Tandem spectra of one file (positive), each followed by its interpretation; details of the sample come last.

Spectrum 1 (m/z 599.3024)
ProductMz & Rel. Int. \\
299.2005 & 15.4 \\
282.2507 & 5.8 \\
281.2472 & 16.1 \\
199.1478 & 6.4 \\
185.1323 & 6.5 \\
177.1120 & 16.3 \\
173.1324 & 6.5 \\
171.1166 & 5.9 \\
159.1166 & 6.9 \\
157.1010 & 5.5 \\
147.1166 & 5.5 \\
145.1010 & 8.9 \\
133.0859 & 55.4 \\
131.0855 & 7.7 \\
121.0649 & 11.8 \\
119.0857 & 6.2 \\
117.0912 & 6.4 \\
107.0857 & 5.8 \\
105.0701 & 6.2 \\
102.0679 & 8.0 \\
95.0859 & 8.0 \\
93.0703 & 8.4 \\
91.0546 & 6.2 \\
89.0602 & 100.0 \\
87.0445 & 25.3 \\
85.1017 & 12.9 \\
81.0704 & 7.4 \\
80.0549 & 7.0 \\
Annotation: Small ions: 89.0602 C4H9O2+, 87.0445 C4H7O2+, 85.1017 C6H13+, 81.0704 C6H9+. Possible markers: 89.0602 (polyethylene glycol unit). Formula: undetermined. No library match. RT 308 s.

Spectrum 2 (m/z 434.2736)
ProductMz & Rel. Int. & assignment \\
357.2264 & 4.6 & C19H33O6+ (C2H7NO2 lost) \\
298.2089 & 3.3 &  \\
297.2055 & 13.8 & C17H29O4+ (C4H11NO4 lost) \\
238.1877 & 2.1 &  \\
237.1845 & 10.8 & C15H25O2+ (C6H15NO6 lost) \\
195.1740 & 2.3 &  \\
178.1669 & 9.8 &  \\
177.1636 & 56.3 & C13H21+ \\
149.1323 & 5.3 & C11H17+ \\
136.1201 & 2.3 &  \\
135.1167 & 17.4 & C10H15+ \\
122.1046 & 3.6 &  \\
121.1012 & 29.2 & C9H13+ \\
109.1013 & 7.7 & C8H13+ \\
108.0890 & 2.3 &  \\
107.0858 & 24.0 & C8H11+ \\
98.9845 & 100.0 &  \\
97.1016 & 2.7 &  \\
96.0893 & 2.4 &  \\
95.0859 & 29.9 & C7H11+ \\
93.0703 & 13.0 & C7H9+ \\
83.0860 & 3.1 &  \\
81.0704 & 17.9 & C6H9+ \\
79.0547 & 8.3 & C6H7+ \\
Annotation: C21H40NO8+; most likely C21H36O8 as [M+NH4]+. No structure assigned. Estimated probability 0.97. RT 308 s.

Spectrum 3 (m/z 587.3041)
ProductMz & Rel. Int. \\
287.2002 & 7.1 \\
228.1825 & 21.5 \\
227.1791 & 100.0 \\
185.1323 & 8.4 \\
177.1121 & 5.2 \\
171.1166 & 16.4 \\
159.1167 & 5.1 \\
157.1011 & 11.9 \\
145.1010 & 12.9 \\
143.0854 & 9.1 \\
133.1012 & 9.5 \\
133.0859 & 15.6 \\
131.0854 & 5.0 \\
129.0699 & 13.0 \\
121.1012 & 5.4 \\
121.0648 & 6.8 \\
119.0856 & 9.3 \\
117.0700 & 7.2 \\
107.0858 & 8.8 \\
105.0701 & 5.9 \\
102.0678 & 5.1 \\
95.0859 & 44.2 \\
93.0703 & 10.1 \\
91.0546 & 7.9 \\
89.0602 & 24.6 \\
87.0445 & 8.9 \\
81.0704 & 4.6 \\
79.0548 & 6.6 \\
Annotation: Small ions: 89.0602 C4H9O2+, 87.0445 C4H7O2+, 79.0548 C6H7+. Possible markers: 89.0602 (polyethylene glycol unit). Formula: undetermined. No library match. RT 308 s.

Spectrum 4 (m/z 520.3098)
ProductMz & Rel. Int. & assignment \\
383.2417 & 10.1 &  \\
323.2211 & 14.1 & C19H31O4+ (C10H15NOS lost) \\
263.2003 & 24.7 & C17H27O2+ \\
204.1826 & 21.0 &  \\
203.1793 & 100.0 & C15H23+ \\
177.1119 & 13.2 &  \\
175.1481 & 9.1 & C13H19+ \\
161.1323 & 21.7 & C12H17+ \\
147.1167 & 40.9 & C11H15+ \\
135.1167 & 13.9 & C10H15+ \\
133.1012 & 30.0 &  \\
133.0859 & 39.1 &  \\
121.1013 & 30.7 & C9H13+ \\
121.0649 & 17.2 & C8H9O+ \\
119.0857 & 24.5 & C9H11+ \\
109.1014 & 18.1 & C8H13+ \\
107.0858 & 23.5 & C8H11+ \\
105.0701 & 16.1 & C8H9+ \\
102.0679 & 8.6 &  \\
95.0859 & 30.6 & C7H11+ \\
93.0703 & 19.6 & C7H9+ \\
91.0546 & 13.4 & C7H7+ \\
89.0602 & 63.1 &  \\
87.0445 & 19.5 & C4H7O2+ \\
85.1017 & 9.1 & C6H13+ \\
81.0704 & 20.0 & C6H9+ \\
80.0549 & 8.3 &  \\
79.0548 & 10.8 & C6H7+ \\
Annotation: Ion formula probably C29H46NO5S+. This spectrum alone may not be enough to confirm it. Estimated probability 0.51. RT 308 s.

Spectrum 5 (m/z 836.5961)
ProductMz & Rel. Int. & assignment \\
459.2724 & 8.2 &  \\
399.2512 & 13.3 &  \\
339.2312 & 16.7 &  \\
279.2103 & 19.1 &  \\
270.3152 & 12.1 & C18H40N+ \\
242.2839 & 9.3 & C16H36N+ \\
197.1324 & 7.3 & C15H17+ \\
177.1120 & 18.4 &  \\
171.1167 & 7.8 & C13H15+ \\
169.1009 & 7.2 & C13H13+ \\
159.1167 & 7.5 & C12H15+ \\
157.1010 & 7.8 & C12H13+ \\
145.1011 & 10.3 & C11H13+ \\
143.0854 & 7.2 & C11H11+ \\
133.0859 & 56.1 &  \\
131.0854 & 10.2 & C10H11+ \\
119.0856 & 9.6 & C9H11+ \\
117.0911 & 7.1 & C6H13O2+ \\
117.0700 & 8.3 & C9H9+ \\
105.0702 & 9.3 & C8H9+ \\
95.0859 & 9.3 & C7H11+ \\
93.0703 & 10.9 & C7H9+ \\
91.0546 & 11.5 & C7H7+ \\
89.0602 & 100.0 &  \\
87.0445 & 25.7 & C4H7O2+ \\
85.1017 & 15.4 & C6H13+ \\
81.0704 & 8.7 & C6H9+ \\
79.0548 & 9.1 & C6H7+ \\
Annotation: Ion formula probably C46H82N3O10+. This ion alone may not settle the call. Estimated probability 0.63. RT 308 s.

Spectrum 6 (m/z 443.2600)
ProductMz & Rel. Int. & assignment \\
263.2002 & 12.0 & C17H27O2+ (C6H12O6 lost) \\
204.1826 & 21.0 &  \\
203.1792 & 100.0 & C15H23+ \\
183.0415 & 6.8 &  \\
175.1479 & 12.6 & C13H19+ \\
161.1323 & 35.3 & C12H17+ \\
149.1326 & 7.8 & C11H17+ \\
148.1199 & 11.6 &  \\
147.1167 & 73.7 & C11H15+ \\
135.1167 & 21.5 & C10H15+ \\
134.1044 & 8.1 &  \\
133.1011 & 60.2 &  \\
123.1168 & 11.9 & C9H15+ \\
122.1046 & 6.3 &  \\
121.1012 & 54.2 & C9H13+ \\
120.0889 & 7.5 &  \\
119.0856 & 56.0 & C9H11+ \\
109.1014 & 37.4 & C8H13+ \\
107.0858 & 41.8 & C8H11+ \\
105.0702 & 42.9 & C8H9+ \\
96.0892 & 6.5 &  \\
95.0859 & 65.4 & C7H11+ \\
93.0703 & 39.0 & C7H9+ \\
91.0546 & 32.5 & C7H7+ \\
89.0602 & 15.6 & C4H9O2+ \\
83.0860 & 6.6 & C6H11+ \\
81.0704 & 41.7 & C6H9+ \\
79.0548 & 29.0 & C6H7+ \\
Annotation: Ion formula probably C23H39O8+. Estimated probability 0.56. RT 308 s.
Ranked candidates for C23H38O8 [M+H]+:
  11% Cochliobolin E, CC(=O)OCC1C2C(COC3OC(CO)C(O)C(O)C3O)=C(C)C1(C)CCC2C(C)C
  89% not listed

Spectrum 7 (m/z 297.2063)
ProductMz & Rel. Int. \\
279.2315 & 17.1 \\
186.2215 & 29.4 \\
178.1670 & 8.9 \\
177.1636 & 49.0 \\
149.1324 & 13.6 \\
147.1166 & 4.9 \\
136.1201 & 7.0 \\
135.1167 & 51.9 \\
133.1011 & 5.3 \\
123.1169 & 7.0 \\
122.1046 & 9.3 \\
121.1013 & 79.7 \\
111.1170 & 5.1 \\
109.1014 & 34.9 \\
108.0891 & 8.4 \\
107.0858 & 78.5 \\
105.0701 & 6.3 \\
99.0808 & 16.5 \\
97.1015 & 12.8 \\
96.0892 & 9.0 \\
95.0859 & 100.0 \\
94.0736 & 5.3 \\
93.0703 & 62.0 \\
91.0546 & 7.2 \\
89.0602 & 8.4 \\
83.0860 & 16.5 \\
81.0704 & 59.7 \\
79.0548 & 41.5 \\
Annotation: Small ions: 111.1170 C8H15+, 97.1015 C7H13+, 89.0602 C4H9O2+, 83.0860 C6H11+, 81.0704 C6H9+, 79.0548 C6H7+. Ranked ion formulas (unconfirmed): C17H29O4+ 0.38. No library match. RT 308 s.

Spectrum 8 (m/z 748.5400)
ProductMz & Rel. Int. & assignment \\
373.2364 & 8.4 & C23H33O4+ \\
371.2584 & 6.9 & C24H35O3+ \\
313.2156 & 23.8 & C21H29O2+ \\
311.2362 & 11.0 & C22H31O+ \\
253.1946 & 60.2 & C19H25+ \\
197.1323 & 12.2 & C15H17+ \\
183.1167 & 9.4 & C14H15+ \\
177.1120 & 18.5 &  \\
171.1166 & 10.9 & C13H15+ \\
169.1009 & 7.2 & C13H13+ \\
159.1166 & 7.6 & C12H15+ \\
157.1009 & 7.6 & C12H13+ \\
145.1010 & 11.1 & C11H13+ \\
133.1006 & 8.4 &  \\
133.0859 & 59.5 &  \\
131.0854 & 8.2 & C10H11+ \\
129.0699 & 7.8 & C10H9+ \\
121.1012 & 9.9 & C9H13+ \\
119.0856 & 8.6 & C9H11+ \\
117.0911 & 7.1 & C6H13O2+ \\
105.0701 & 7.0 & C8H9+ \\
95.0859 & 19.3 & C7H11+ \\
93.0703 & 11.4 & C7H9+ \\
89.0602 & 100.0 & C4H9O2+ \\
87.0445 & 23.5 & C4H7O2+ \\
85.1017 & 15.3 & C6H13+ \\
81.0704 & 7.4 & C6H9+ \\
79.0547 & 7.9 & C6H7+ \\
Annotation: C36H78NO14+; most likely C36H74O14 as [M+NH4]+. No structure assigned. Estimated probability 0.80. RT 309 s.
Ranked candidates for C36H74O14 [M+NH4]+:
  44% CCCCCCCCCCOCCOCCOCCOCCOCCOCCOCCOCCOCCOCCOCCOCCOCCO
  56% not listed

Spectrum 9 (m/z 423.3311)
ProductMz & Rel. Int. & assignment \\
283.1747 & 7.9 & C12H27O7+ (C10H20 lost) \\
239.1485 & 2.3 &  \\
195.1225 & 2.1 &  \\
177.1120 & 11.6 &  \\
175.1330 & 2.4 &  \\
134.0894 & 3.7 &  \\
133.0859 & 48.0 &  \\
117.0911 & 8.2 & C6H13O2+ \\
107.0706 & 2.5 &  \\
102.0678 & 2.4 &  \\
90.0634 & 5.0 &  \\
89.0602 & 100.0 & C4H9O2+ \\
87.0445 & 5.0 & C4H7O2+ \\
85.1017 & 18.9 & C6H13+ \\
83.0860 & 2.1 &  \\
80.0549 & 2.8 &  \\
Annotation: Tentatively CCCCCCCCCCOCCOCCOCCOCCOCCOCCO or a related isomer (C22H46O7, [M+H]+). Likely class: Organooxygen compounds. Estimated probability 0.63. RT 313 s.
Ranked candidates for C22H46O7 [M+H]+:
  63% CCCCCCCCCCOCCOCCOCCOCCOCCOCCO
  5% CCCCCC(CCC)COCCOCCOCCOCCOCCOCCO
  32% not listed

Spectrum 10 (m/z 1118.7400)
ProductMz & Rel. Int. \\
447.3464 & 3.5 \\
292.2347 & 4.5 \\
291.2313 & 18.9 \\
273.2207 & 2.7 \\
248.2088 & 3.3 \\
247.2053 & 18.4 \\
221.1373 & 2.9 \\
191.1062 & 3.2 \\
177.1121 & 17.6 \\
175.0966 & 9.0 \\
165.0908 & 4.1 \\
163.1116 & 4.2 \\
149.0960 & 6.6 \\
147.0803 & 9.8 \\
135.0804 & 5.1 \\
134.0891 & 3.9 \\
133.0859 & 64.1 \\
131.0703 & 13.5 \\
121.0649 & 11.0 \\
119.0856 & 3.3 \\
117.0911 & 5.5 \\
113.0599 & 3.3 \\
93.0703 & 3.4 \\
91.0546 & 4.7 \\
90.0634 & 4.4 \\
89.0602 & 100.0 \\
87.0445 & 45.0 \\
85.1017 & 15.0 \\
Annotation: Small ions: 89.0602 C4H9O2+, 87.0445 C4H7O2+, 85.1017 C6H13+. Possible markers: 89.0602 (polyethylene glycol unit). Formula: undetermined. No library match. RT 317 s.

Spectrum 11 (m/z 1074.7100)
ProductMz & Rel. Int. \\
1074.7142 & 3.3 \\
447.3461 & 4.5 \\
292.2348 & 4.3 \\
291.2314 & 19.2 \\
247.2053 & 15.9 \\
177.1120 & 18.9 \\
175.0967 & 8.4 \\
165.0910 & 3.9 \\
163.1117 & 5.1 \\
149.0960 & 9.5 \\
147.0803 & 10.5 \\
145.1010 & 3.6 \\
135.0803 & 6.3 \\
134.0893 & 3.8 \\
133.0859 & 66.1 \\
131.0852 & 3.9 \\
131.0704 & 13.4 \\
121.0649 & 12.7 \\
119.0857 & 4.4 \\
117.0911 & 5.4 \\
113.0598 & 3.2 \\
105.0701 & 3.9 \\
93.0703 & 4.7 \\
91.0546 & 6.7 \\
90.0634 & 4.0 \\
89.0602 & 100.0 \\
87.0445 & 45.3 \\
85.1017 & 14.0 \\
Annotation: Small ions: 89.0602 C4H9O2+, 87.0445 C4H7O2+, 85.1017 C6H13+. Possible markers: 89.0602 (polyethylene glycol unit). Formula: undetermined. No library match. RT 318 s.

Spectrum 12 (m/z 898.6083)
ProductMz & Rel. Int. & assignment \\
898.6068 & 4.5 & precursor \\
335.2574 & 3.6 &  \\
292.2348 & 4.7 &  \\
291.2312 & 21.9 & C19H31O2+ \\
273.2206 & 3.5 &  \\
248.2086 & 3.8 &  \\
247.2052 & 19.2 & C17H27O+ \\
221.1376 & 3.3 &  \\
193.1223 & 2.7 &  \\
191.1066 & 3.0 &  \\
177.1120 & 17.7 &  \\
175.0965 & 7.5 & C8H15O4+ \\
165.0908 & 5.3 & C10H13O2+ \\
163.1115 & 4.2 & C11H15O+ \\
149.0959 & 5.6 & C10H13O+ \\
147.0803 & 8.9 & C10H11O+ \\
135.0803 & 3.5 &  \\
134.0892 & 4.0 &  \\
133.0859 & 65.4 &  \\
131.0702 & 11.3 & C6H11O3+ \\
121.0648 & 11.9 & C8H9O+ \\
119.0856 & 2.3 &  \\
117.0911 & 4.1 & C6H13O2+ \\
91.0546 & 3.2 &  \\
90.0633 & 4.2 &  \\
89.0601 & 100.0 & C4H9O2+ \\
87.0445 & 35.2 & C4H7O2+ \\
85.1016 & 16.8 & C6H13+ \\
Annotation: Tentatively CCCCCCCCCc1ccc(OCCOCCOCCOCCOCCOCCOCCOCCOCCOCCOCCOCCOCCOCCOCCO)cc1 or a related isomer (C45H84O16, [M+NH4]+). Estimated probability 0.52. RT 319 s.
Ranked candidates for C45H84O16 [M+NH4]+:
  39% CCCCCCCCCc1ccc(OCCOCCOCCOCCOCCOCCOCCOCCOCCOCCOCCOCCOCCOCCOCCO)cc1
  4% CCC(C)CCC(CC)c1ccc(OCCOCCOCCOCCOCCOCCOCCOCCOCCOCCOCCOCCOCCOCCOCCO)cc1
  57% not listed

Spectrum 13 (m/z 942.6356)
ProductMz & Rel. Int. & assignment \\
942.6329 & 3.8 & precursor \\
335.2570 & 3.3 &  \\
292.2346 & 5.1 &  \\
291.2312 & 20.8 & C19H31O2+ \\
273.2206 & 3.0 &  \\
248.2087 & 3.2 &  \\
247.2052 & 19.3 & C17H27O+ \\
221.1376 & 3.4 &  \\
191.1062 & 3.0 &  \\
177.1119 & 18.8 &  \\
175.0966 & 8.8 & C8H15O4+ \\
165.0907 & 5.7 & C10H13O2+ \\
163.1115 & 3.9 &  \\
149.0959 & 6.7 & C10H13O+ \\
147.0802 & 9.7 & C10H11O+ \\
135.0803 & 4.8 & C9H11O+ \\
134.0892 & 4.5 &  \\
133.0858 & 67.2 &  \\
131.0702 & 13.2 & C6H11O3+ \\
121.0648 & 11.5 & C8H9O+ \\
119.0855 & 2.9 &  \\
117.0911 & 4.1 & C6H13O2+ \\
93.0703 & 3.3 &  \\
91.0545 & 4.0 &  \\
90.0634 & 4.1 &  \\
89.0601 & 100.0 & C4H9O2+ \\
87.0445 & 39.2 & C4H7O2+ \\
85.1016 & 16.6 & C6H13+ \\
Annotation: Tentatively CCCCCCCCCc1ccc(OCCOCCOCCOCCOCCOCCOCCOCCOCCOCCOCCOCCOCCOCCOCCOCCO)cc1 or a related isomer (C47H88O17, [M+NH4]+). Estimated probability 0.51. RT 319 s.
Ranked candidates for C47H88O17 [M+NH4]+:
  22% CCCCCCCCCc1ccc(OCCOCCOCCOCCOCCOCCOCCOCCOCCOCCOCCOCCOCCOCCOCCOCCO)cc1
  78% not listed

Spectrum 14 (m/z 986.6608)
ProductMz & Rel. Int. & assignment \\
986.6572 & 3.1 & precursor \\
447.3466 & 3.1 &  \\
292.2349 & 4.4 &  \\
291.2312 & 18.4 & C19H31O2+ \\
248.2084 & 3.0 &  \\
247.2053 & 17.8 & C17H27O+ \\
221.1373 & 3.2 &  \\
191.1064 & 2.8 &  \\
177.1120 & 16.8 &  \\
175.0966 & 8.2 & C8H15O4+ \\
165.0908 & 5.4 & C10H13O2+ \\
163.1116 & 4.4 & C11H15O+ \\
149.0959 & 7.6 & C10H13O+ \\
147.0803 & 9.9 & C10H11O+ \\
135.0803 & 5.4 & C9H11O+ \\
134.0892 & 4.3 &  \\
133.0859 & 61.6 &  \\
131.0703 & 11.2 & C6H11O3+ \\
121.0648 & 12.8 & C8H9O+ \\
119.0856 & 4.1 & C9H11+ \\
117.0911 & 4.3 & C6H13O2+ \\
105.0702 & 3.2 &  \\
93.0703 & 4.0 & C7H9+ \\
91.0546 & 5.6 & C7H7+ \\
90.0635 & 4.4 &  \\
89.0601 & 100.0 & C4H9O2+ \\
87.0445 & 40.6 & C4H7O2+ \\
85.1017 & 14.2 & C6H13+ \\
Annotation: Tentatively CCCCCCCCCc1ccc(OCCOCCOCCOCCOCCOCCOCCOCCOCCOCCOCCOCCOCCOCCOCCOCCOCCO)cc1 or a related isomer (C49H92O18, [M+NH4]+). Estimated probability 0.52. RT 319 s.
Ranked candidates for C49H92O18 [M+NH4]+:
  37% CCCCCCCCCc1ccc(OCCOCCOCCOCCOCCOCCOCCOCCOCCOCCOCCOCCOCCOCCOCCOCCOCCO)cc1
  8% CCCCCCC(C)(C)c1ccc(OCCOCCOCCOCCOCCOCCOCCOCCOCCOCCOCCOCCOCCOCCOCCOCCOCCO)cc1
  7% CCCCCC(C)(CC)c1ccc(OCCOCCOCCOCCOCCOCCOCCOCCOCCOCCOCCOCCOCCOCCOCCOCCOCCO)cc1
  48% not listed

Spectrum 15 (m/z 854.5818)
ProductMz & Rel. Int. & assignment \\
854.5826 & 4.3 & precursor \\
335.2574 & 3.7 &  \\
292.2348 & 4.6 &  \\
291.2312 & 21.6 & C19H31O2+ \\
273.2207 & 3.0 &  \\
248.2086 & 3.7 &  \\
247.2052 & 19.6 & C17H27O+ \\
221.1375 & 3.2 &  \\
191.1064 & 2.8 &  \\
177.1120 & 18.4 &  \\
175.0966 & 6.5 & C8H15O4+ \\
165.0908 & 5.8 & C10H13O2+ \\
163.1115 & 3.8 &  \\
149.0960 & 5.8 & C10H13O+ \\
147.0803 & 10.6 & C10H11O+ \\
135.0803 & 4.1 & C9H11O+ \\
134.0891 & 4.3 &  \\
133.0859 & 64.8 &  \\
131.0703 & 12.1 & C6H11O3+ \\
121.0648 & 13.1 & C8H9O+ \\
119.0857 & 2.6 &  \\
117.0911 & 3.5 &  \\
93.0703 & 2.5 &  \\
91.0546 & 3.1 &  \\
90.0634 & 4.1 &  \\
89.0601 & 100.0 & C4H9O2+ \\
87.0445 & 33.7 & C4H7O2+ \\
85.1017 & 17.4 & C6H13+ \\
Annotation: Tentatively CCCCCCCCCc1ccc(OCCOCCOCCOCCOCCOCCOCCOCCOCCOCCOCCOCCOCCOCCO)cc1 or a related isomer (C43H80O15, [M+NH4]+). Likely class: Phenol ethers. Estimated probability 0.52. RT 319 s.
Ranked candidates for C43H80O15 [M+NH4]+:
  33% CCCCCCCCCc1ccc(OCCOCCOCCOCCOCCOCCOCCOCCOCCOCCOCCOCCOCCOCCO)cc1
  6% CCC(C)CCC(CC)c1ccc(OCCOCCOCCOCCOCCOCCOCCOCCOCCOCCOCCOCCOCCOCCO)cc1
  4% CCCCCCC(C)(C)c1ccc(OCCOCCOCCOCCOCCOCCOCCOCCOCCOCCOCCOCCOCCOCCO)cc1
  57% not listed

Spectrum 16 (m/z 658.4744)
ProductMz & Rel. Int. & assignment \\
239.1789 & 2.8 &  \\
228.2035 & 16.8 &  \\
227.2001 & 100.0 & C14H27O2+ \\
177.1119 & 3.9 &  \\
133.0858 & 13.2 &  \\
95.0859 & 2.0 &  \\
89.0601 & 20.1 & C4H9O2+ \\
87.0445 & 5.0 & C4H7O2+ \\
Annotation: Tentatively CCCCCCCCCCCC(=O)OCCOCCOCCOCCOCCOCCOCCOCCOCCOCCO or a related isomer (C32H64O12, [M+NH4]+). Estimated probability 0.68. RT 319 s.
Ranked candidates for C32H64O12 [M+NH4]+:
  68% CCCCCCCCCCCC(=O)OCCOCCOCCOCCOCCOCCOCCOCCOCCOCCO
  32% not listed

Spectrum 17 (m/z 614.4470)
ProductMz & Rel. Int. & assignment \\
256.2136 & 3.2 &  \\
255.2103 & 19.8 & C19H27+ \\
228.2036 & 16.5 &  \\
227.2002 & 100.0 & C14H27O2+ \\
199.1478 & 2.4 &  \\
185.1322 & 2.1 &  \\
177.1120 & 2.9 &  \\
171.1165 & 2.2 &  \\
157.1010 & 2.3 &  \\
145.1011 & 2.2 &  \\
143.0854 & 2.3 &  \\
133.1007 & 2.1 &  \\
133.0859 & 10.6 &  \\
129.0699 & 3.2 &  \\
117.0701 & 2.2 &  \\
95.0859 & 6.8 & C7H11+ \\
93.0703 & 2.7 &  \\
91.0546 & 2.1 &  \\
89.0602 & 16.7 & C4H9O2+ \\
87.0445 & 3.3 &  \\
81.0704 & 3.8 &  \\
Annotation: C30H64NO11+; most likely C30H60O11 as [M+NH4]+. No structure assigned. Estimated probability 0.81. RT 320 s.
Ranked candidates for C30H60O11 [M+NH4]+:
  49% CCCCCCCCCCCC(=O)OCCOCCOCCOCCOCCOCCOCCOCCOCCO
  51% not listed

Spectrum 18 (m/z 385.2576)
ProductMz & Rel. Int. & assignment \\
265.2158 & 7.8 & C17H29O2+ (C4H8O4 lost) \\
223.2051 & 4.2 & C15H27O+ (C6H10O5 lost) \\
206.1983 & 14.9 &  \\
205.1949 & 73.7 & C15H25+ (C6H12O6 lost) \\
164.1511 & 4.2 &  \\
163.1479 & 22.9 & C12H19+ \\
150.1357 & 10.6 &  \\
149.1323 & 70.4 & C11H17+ \\
137.1323 & 7.0 & C10H17+ \\
136.1201 & 8.8 &  \\
135.1167 & 70.6 & C10H15+ \\
124.1202 & 5.2 &  \\
123.1169 & 41.6 & C9H15+ \\
122.1045 & 7.0 &  \\
121.1013 & 60.0 & C9H13+ \\
111.1170 & 5.4 & C8H15+ \\
110.1047 & 7.2 &  \\
109.1014 & 73.7 & C8H13+ \\
108.0891 & 4.8 &  \\
107.0858 & 47.8 & C8H11+ \\
97.1015 & 10.2 & C7H13+ \\
96.0892 & 8.7 &  \\
95.0859 & 100.0 & C7H11+ \\
93.0703 & 46.1 & C7H9+ \\
83.0860 & 11.9 & C6H11+ \\
82.0737 & 5.4 &  \\
81.0704 & 66.2 & C6H9+ \\
79.0548 & 24.7 & C6H7+ \\
Annotation: C21H37O6+; most likely C21H36O6 as [M+H]+. No structure assigned. Estimated probability 0.83. RT 320 s.

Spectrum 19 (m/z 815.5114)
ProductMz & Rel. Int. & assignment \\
815.5114 & 100.0 & precursor \\
729.4022 & 2.9 & C35H62NaO14+ (C6H14 lost) \\
297.2421 & 2.8 &  \\
200.2370 & 4.6 &  \\
185.1324 & 2.3 &  \\
177.1120 & 3.5 &  \\
171.1166 & 3.0 &  \\
159.1166 & 2.5 & C12H15+ \\
157.1008 & 2.3 &  \\
147.1166 & 2.7 & C11H15+ \\
145.1010 & 3.8 & C11H13+ \\
133.1013 & 3.6 &  \\
133.0860 & 10.7 &  \\
131.0854 & 4.4 & C10H11+ \\
121.1012 & 3.4 & C9H13+ \\
121.0648 & 2.6 & C8H9O+ \\
119.0856 & 4.2 & C9H11+ \\
117.0700 & 2.9 & C9H9+ \\
107.0858 & 3.3 & C8H11+ \\
105.0701 & 3.9 & C8H9+ \\
101.0600 & 4.0 & C5H9O2+ \\
95.0859 & 4.3 & C7H11+ \\
93.0702 & 4.3 & C7H9+ \\
91.0546 & 4.3 & C7H7+ \\
89.0601 & 18.2 & C4H9O2+ \\
87.0445 & 8.3 & C4H7O2+ \\
81.0704 & 4.3 & C6H9+ \\
79.0547 & 3.0 & C6H7+ \\
Annotation: Tentatively CCCCCCCCCc1ccc(OCCOCCOCCOCCOCCOCCOCCOCCOCCOCCOCCOCCOCCO)cc1 or a related isomer (C41H76O14, [M+Na]+). This ion alone may not settle the call. Estimated probability 0.52. RT 320 s.

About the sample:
Sample origin: Homo sapiens
Instrument: Q Exactive
Preparation in this study: Dry skin swabs extracted and analysed by LC-MS on a Q Exactive; injection and extraction blanks included.
Sample metadata: clinical group: post rupture; material: skin swab, left hip (dry swab); time: 6 days since placement
Project: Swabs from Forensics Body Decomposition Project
